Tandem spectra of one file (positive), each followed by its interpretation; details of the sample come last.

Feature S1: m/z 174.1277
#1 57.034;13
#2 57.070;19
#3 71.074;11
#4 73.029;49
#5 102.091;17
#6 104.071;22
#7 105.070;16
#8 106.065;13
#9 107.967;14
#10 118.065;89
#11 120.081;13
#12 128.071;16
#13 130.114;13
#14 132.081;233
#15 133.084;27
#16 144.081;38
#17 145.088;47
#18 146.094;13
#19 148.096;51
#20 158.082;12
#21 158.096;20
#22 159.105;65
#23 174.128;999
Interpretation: Likely 2,2,4-Trimethyl-1,2-dihydroquinoline, CC1=CC(C)(C)Nc2ccccc21 (C12H15N, [M+H]+). Likely class: Quinolines and derivatives. RT 702 s.
Possible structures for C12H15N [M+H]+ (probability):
2,2,4-Trimethyl-1,2-dihydroquinoline, CC1=CC(C)(C)Nc2ccccc21 73%
none of these 27%
Peak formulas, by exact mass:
174.128 precursor
159.105 C11H13N+•
158.096 C11H12N+
144.081 C10H10N+
132.081 C9H10N+
120.081 C8H10N+
118.065 C8H8N+
106.065 C7H8N+
105.070 C8H9+
57.070 C4H9+

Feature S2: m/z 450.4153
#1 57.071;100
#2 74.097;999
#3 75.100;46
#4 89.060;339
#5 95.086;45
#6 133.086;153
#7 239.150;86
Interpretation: Best ion formula, uncertain: C25H56NO5+. RT 702 s.
Peak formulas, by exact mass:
95.086 C7H11+
57.071 C4H9+

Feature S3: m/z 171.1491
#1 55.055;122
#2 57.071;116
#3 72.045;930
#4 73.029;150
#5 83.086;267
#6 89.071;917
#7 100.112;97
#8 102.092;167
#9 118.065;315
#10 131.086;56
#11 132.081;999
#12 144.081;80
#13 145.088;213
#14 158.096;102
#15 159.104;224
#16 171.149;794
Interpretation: C9H19N2O+; most likely C9H18N2O as [M+H]+. No structure assigned. RT 703 s.
Possible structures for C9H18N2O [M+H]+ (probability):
3-Cyclohexyl-1,1-dimethylurea, CN(C)C(=O)NC1CCCCC1 16%
none of these 84%
Peak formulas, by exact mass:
171.149 precursor
102.092 C5H12NO+
100.112 C6H14N+
89.071 C3H9N2O+
83.086 C6H11+
72.045 C3H6NO+
57.071 C4H9+
55.055 C4H7+

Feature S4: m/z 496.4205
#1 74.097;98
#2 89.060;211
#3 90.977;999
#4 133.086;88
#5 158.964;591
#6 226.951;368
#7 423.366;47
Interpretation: Best ion formula, uncertain: C26H58NO7+. Much of the strong signal is not assigned to this ion. RT 703 s.

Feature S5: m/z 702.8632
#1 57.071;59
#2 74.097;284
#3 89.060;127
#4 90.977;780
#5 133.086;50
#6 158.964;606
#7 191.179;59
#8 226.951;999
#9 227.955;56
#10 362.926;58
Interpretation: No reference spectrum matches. No formula scored well. Low-mass fragments fit 89.060 C4H9O2+. RT 703 s.

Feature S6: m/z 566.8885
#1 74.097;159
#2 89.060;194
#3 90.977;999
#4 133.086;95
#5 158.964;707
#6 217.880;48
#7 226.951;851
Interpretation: Likely inorganic or metal-containing ion. RT 704 s.

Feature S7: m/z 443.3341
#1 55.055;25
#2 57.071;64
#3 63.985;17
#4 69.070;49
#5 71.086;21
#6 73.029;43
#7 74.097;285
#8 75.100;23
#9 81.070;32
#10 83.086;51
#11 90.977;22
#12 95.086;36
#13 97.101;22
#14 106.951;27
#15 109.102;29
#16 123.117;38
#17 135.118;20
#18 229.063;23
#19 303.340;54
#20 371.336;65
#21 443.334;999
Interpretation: Composition C23H48NaO6+; not identified further. This ion alone may not settle the call. RT 704 s.

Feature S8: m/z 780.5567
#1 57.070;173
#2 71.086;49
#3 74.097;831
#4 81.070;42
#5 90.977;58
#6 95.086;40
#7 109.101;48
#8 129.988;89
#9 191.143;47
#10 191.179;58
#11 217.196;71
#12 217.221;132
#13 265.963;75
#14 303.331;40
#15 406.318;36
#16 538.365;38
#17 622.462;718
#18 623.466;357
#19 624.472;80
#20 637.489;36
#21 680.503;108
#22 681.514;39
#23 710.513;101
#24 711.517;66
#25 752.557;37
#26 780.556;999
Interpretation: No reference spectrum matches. No formula scored well. Low-mass fragments fit 109.101 C8H13+, 81.070 C6H9+, 71.086 C5H11+. RT 704 s.

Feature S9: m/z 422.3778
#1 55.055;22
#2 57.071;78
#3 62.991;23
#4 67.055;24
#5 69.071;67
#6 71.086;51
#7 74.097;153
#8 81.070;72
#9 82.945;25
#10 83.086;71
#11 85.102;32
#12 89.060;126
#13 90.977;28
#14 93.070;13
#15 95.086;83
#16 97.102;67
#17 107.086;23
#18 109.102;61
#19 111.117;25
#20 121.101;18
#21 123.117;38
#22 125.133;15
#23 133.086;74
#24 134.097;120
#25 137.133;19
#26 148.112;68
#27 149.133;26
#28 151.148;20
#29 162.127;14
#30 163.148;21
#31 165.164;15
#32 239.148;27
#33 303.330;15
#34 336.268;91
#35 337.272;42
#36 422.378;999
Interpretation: Composition C30H48N+; not identified further. Likely class: Benzene and substituted derivatives. A better scan would help confirm this. RT 704 s.
Peak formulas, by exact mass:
422.378 precursor
336.268 C24H34N+
165.164 C12H21+
163.148 C12H19+
162.127 C11H16N+
151.148 C11H19+
149.133 C11H17+
148.112 C10H14N+
137.133 C10H17+
134.097 C9H12N+
125.133 C9H17+
123.117 C9H15+
111.117 C8H15+
109.102 C8H13+
107.086 C8H11+
97.102 C7H13+
95.086 C7H11+
93.070 C7H9+
85.102 C6H13+
83.086 C6H11+
81.070 C6H9+
74.097 C4H12N+
71.086 C5H11+
69.071 C5H9+
67.055 C5H7+
57.071 C4H9+
55.055 C4H7+

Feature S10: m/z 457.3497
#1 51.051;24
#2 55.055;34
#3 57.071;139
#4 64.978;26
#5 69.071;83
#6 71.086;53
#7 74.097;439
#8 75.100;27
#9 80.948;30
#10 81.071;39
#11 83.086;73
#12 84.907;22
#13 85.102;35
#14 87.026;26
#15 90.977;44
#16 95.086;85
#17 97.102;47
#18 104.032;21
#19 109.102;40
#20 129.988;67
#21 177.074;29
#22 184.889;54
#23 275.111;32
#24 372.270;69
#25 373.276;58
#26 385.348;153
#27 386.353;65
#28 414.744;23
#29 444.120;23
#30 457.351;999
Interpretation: Best ion formula, uncertain: C24H50NaO6+. This ion alone may not settle the call. RT 705 s.

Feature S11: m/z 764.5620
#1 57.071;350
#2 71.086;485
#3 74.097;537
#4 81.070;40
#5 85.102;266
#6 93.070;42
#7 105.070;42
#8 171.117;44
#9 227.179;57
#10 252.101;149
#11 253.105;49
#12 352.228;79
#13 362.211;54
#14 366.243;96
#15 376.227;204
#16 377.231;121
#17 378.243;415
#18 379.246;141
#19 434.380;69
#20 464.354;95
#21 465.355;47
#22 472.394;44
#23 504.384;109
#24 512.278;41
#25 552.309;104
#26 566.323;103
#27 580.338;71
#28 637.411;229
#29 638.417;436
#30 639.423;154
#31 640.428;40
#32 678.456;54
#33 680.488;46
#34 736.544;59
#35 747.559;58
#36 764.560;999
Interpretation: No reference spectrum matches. No formula scored well. Low-mass fragments fit 105.070 C8H9+, 85.102 C6H13+, 81.070 C6H9+. RT 706 s.

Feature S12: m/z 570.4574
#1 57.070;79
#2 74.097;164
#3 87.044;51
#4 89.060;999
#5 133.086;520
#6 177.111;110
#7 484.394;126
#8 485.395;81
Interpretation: Best ion formula, uncertain: C29H64NO9+. Likely class: Organooxygen compounds. RT 706 s.
Possible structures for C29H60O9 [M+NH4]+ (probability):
CCCCCCCCCCCCCOCCOCCOCCOCCOCCOCCOCCOCCO 19%
none of these 81%
Peak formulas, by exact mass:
177.111 C8H17O4+
89.060 C4H9O2+
87.044 C4H7O2+
57.070 C4H9+

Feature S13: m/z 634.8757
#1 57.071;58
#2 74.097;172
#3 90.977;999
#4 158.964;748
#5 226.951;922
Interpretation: Likely inorganic or metal-containing ion. RT 706 s.

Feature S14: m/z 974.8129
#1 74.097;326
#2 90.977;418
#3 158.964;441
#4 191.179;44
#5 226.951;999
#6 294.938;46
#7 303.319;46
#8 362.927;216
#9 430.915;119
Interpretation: Likely salt cluster ion: C14H10O24F6Na13+. A better scan would help confirm this. RT 707 s.

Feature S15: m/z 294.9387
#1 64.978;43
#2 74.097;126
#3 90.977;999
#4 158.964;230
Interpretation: Likely inorganic or metal-containing ion. RT 707 s.

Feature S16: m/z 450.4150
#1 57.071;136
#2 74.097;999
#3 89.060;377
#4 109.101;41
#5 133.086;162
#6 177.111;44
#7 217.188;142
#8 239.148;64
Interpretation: Best ion formula, uncertain: C25H56NO5+. RT 708 s.
Peak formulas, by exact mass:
109.101 C8H13+
57.071 C4H9+

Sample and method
Source given for the study: environmental samples
Acquired on: Q Exactive HF
Study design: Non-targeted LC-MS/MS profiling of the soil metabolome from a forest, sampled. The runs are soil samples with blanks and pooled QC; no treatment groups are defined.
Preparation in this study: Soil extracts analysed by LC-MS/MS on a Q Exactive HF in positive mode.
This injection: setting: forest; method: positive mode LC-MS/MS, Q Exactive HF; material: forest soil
Title: Tuebingen Forest Soil Meta-Metabolome
Tags: Soil, Meta-Metabolome
Accession: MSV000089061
